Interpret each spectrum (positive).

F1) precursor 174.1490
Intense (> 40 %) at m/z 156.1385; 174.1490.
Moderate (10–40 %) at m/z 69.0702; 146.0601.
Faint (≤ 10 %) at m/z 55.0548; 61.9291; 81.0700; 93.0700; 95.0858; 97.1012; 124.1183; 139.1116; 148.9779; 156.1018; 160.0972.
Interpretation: Tentatively 9-aminononanoic acid, NCCCCCCCCC(=O)O (C9H19NO2, [M+H]+). Elutes at 1.7 min.
Chance of each structure for C9H19NO2 [M+H]+: 9-aminononanoic acid, NCCCCCCCCC(=O)O (0.65); other (0.35)
Annotated peaks: m/z 69.0702 C5H9+; m/z 81.0700 C6H9+ (C3H11NO2 lost); m/z 93.0700 C7H9+ (C2H11NO2 lost); m/z 95.0858 C7H11+ (C2H9NO2 lost); m/z 97.1012 C7H13+ (C2H7NO2 lost); m/z 139.1116 C9H15O+ (H2O + NH3 lost); m/z 156.1385 C9H18NO+ (H2O lost); m/z 174.1490 precursor

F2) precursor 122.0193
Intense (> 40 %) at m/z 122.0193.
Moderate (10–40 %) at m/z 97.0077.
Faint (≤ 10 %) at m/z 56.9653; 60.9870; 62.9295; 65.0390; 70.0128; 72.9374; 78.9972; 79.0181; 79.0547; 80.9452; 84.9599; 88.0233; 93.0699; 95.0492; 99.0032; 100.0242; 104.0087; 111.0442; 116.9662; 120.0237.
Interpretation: Unknown. Elutes at 1.8 min.

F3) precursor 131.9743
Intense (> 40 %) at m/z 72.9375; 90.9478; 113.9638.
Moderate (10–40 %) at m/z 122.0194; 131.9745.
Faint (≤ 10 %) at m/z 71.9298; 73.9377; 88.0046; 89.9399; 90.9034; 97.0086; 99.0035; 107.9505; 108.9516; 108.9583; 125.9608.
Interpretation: Reads as inorganic or metal-containing ion. Elutes at 1.8 min.

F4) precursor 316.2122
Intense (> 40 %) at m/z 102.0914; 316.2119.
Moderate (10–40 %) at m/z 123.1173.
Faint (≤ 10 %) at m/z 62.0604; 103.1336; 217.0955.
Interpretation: Ion C16H30NO5+, likely [M+H]+ of C16H29NO5; structure open. Elutes at 1.9 min.
Annotated peaks: m/z 62.0604 C2H8NO+; m/z 102.0914 C5H12NO+; m/z 123.1173 C9H15+; m/z 316.2119 precursor

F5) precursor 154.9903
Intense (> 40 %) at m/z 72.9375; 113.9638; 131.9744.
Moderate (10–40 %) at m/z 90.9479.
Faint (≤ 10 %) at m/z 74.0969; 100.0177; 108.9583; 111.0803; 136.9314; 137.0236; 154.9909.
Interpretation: Reads as inorganic or metal-containing ion. Elutes at 1.9 min.

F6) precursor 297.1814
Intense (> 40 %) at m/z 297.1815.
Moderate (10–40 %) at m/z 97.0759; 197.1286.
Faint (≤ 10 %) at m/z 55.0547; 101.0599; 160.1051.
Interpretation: Ion C15H25N2O4+, likely [M+H]+ of C15H24N2O4; structure open. A better scan would help confirm this. Elutes at 1.9 min.
Annotated peaks: m/z 55.0547 C4H7+; m/z 97.0759 C5H9N2+; m/z 101.0599 C5H9O2+; m/z 197.1286 C10H17N2O2+; m/z 297.1815 precursor

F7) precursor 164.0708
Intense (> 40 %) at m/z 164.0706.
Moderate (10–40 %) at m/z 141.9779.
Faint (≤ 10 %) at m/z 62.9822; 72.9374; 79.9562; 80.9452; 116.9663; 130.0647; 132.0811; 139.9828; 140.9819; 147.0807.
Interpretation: Best ion formula, uncertain: C9H10NO2+. Elutes at 1.9 min.

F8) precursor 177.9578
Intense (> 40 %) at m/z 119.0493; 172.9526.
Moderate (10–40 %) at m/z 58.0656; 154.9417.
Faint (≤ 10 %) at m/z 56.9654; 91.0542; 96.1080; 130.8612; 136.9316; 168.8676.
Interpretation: Reads as inorganic or metal-containing ion. A better scan would help confirm this. Elutes at 2.0 min.

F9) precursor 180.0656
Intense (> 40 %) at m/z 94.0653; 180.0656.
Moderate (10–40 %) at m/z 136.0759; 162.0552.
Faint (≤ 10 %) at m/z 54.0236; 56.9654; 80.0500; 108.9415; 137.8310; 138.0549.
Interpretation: Likely 4-Acetamidobenzoic acid, CC(=O)Nc1ccc(C(=O)O)cc1 (C9H9NO3, [M+H]+). Class: Benzene and substituted derivatives. Elutes at 2.0 min.
Chance of each structure for C9H9NO3 [M+H]+: 4-Acetamidobenzoic acid, CC(=O)Nc1ccc(C(=O)O)cc1 (0.89); other (0.11)
Annotated peaks: m/z 80.0500 C5H6N+; m/z 94.0653 C6H8N+ (C3H2O3 lost); m/z 136.0759 C8H10NO+ (CO2 lost); m/z 138.0549 C7H8NO2+ (C2H2O lost); m/z 162.0552 C9H8NO2+ (H2O lost); m/z 180.0656 precursor

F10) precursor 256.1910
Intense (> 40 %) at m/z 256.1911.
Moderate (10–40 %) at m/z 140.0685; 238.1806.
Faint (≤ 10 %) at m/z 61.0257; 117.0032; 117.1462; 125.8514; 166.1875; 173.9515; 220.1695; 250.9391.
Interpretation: Best ion formula, uncertain: C14H26NO3+. A better scan would help confirm this. Elutes at 2.0 min.

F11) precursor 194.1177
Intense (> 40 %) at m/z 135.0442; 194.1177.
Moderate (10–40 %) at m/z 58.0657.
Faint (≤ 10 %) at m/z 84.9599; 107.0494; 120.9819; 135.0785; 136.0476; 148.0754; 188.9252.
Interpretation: Tentatively (4-carboxyphenyl)methyl-trimethylazanium, C[N+](C)(C)Cc1ccc(C(=O)O)cc1 (C11H16NO2, [M]+). Elutes at 2.1 min.
Chance of each structure for C11H16NO2 [M]+: (4-carboxyphenyl)methyl-trimethylazanium, C[N+](C)(C)Cc1ccc(C(=O)O)cc1 (0.56); (3-carboxyphenyl)methyl-trimethylazanium, C[N+](C)(C)Cc1cccc(C(=O)O)c1 (0.06); other (0.38)
Annotated peaks: m/z 58.0657 C3H8N+; m/z 107.0494 C7H7O+ (C4H9NO lost); m/z 135.0442 C8H7O2+ (C3H9N lost); m/z 194.1177 precursor

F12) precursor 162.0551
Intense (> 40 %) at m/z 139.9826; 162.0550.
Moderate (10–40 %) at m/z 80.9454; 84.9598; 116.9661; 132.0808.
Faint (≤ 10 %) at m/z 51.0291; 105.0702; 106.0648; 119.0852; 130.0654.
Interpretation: Best ion formula, uncertain: C9H8NO2+. A better scan would help confirm this. Elutes at 2.1 min.

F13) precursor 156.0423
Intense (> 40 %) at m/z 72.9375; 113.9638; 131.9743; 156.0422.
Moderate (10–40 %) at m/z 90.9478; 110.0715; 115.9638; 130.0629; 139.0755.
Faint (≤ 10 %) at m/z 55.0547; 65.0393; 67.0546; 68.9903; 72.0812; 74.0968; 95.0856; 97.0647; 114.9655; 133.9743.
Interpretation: Best ion formula, uncertain: C8H7NNaO+. Another ion of the same compound would help confirm this. Much of the strong signal is not assigned to this ion. Elutes at 2.2 min.

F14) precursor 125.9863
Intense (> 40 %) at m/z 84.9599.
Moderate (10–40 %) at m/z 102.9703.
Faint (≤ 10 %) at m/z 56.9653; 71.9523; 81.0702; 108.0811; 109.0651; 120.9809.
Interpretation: Probably not a sample metabolite as such: calcium adduct ion, CaC3H4NO2+. Elutes at 2.2 min.

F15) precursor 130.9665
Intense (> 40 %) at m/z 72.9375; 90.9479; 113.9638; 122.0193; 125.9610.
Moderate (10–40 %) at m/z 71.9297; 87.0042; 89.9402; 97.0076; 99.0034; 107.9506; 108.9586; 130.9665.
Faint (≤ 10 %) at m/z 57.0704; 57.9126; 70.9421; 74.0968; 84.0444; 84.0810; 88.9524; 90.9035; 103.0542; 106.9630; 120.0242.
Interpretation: Probably not a sample metabolite as such: iron adduct ion, FeC2H5NO2+. Elutes at 2.2 min.

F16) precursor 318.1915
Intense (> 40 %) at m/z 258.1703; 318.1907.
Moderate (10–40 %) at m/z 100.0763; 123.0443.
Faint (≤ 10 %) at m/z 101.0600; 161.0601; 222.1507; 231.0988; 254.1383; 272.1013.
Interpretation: Best ion formula, uncertain: C15H28NO6+. Elutes at 2.2 min.
Annotated peaks: m/z 100.0763 C5H10NO+; m/z 101.0600 C5H9O2+; m/z 123.0443 C7H7O2+; m/z 161.0601 C10H9O2+; m/z 254.1383 C13H20NO4+ (C2H8O2 lost); m/z 258.1703 C13H24NO4+ (C2H4O2 lost); m/z 318.1907 precursor

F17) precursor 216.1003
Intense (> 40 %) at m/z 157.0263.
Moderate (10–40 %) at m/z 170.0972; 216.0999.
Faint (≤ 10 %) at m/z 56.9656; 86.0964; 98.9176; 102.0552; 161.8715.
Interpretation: Best ion formula, uncertain: C11H15NNaO2+. Elutes at 2.2 min.
Annotated peaks: m/z 86.0964 C5H12N+; m/z 102.0552 C4H8NO2+; m/z 157.0263 C8H6NaO2+ (C3H9N lost); m/z 216.0999 precursor

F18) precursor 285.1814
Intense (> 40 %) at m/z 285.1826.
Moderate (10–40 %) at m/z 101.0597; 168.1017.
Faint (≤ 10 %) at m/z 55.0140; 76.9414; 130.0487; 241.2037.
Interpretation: Best ion formula, uncertain: C14H25N2O4+. Another ion of the same compound would help confirm this. Elutes at 2.3 min.

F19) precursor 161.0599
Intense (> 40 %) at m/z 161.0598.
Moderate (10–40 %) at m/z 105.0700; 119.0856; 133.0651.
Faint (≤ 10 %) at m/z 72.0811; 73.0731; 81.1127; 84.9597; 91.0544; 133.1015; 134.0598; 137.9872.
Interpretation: Ion formula C10H9O2+; adduct and structure open. Elutes at 2.3 min.

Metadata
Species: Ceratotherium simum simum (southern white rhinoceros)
Instrument: Q Exactive
Preparation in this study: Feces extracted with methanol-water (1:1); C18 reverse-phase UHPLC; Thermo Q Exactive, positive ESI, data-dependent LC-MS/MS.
Extract: methanol-water (1:1)
Setting: zoo
Health: healthy
Sex: female
Method: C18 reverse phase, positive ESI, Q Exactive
Material: feces
Latitude and longitude as deposited: 32.88 N, 117.23 W
Data set: SD Zoo - Rhino fecal samples 2019
